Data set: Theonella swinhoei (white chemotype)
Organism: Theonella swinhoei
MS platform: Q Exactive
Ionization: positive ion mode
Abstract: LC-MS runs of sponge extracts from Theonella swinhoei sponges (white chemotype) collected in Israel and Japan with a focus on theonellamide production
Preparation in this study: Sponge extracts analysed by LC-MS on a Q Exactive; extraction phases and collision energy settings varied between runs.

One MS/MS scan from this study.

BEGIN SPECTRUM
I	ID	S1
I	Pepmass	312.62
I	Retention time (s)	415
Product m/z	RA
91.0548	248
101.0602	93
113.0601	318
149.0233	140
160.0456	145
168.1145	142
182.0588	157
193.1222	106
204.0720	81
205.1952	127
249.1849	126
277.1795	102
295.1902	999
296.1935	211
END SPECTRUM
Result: By mass alone: 101.0602 C5H9O2+, 91.0548 C7H7+. Possible markers: 91.0548 (benzyl or tropylium). No formula scored well. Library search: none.
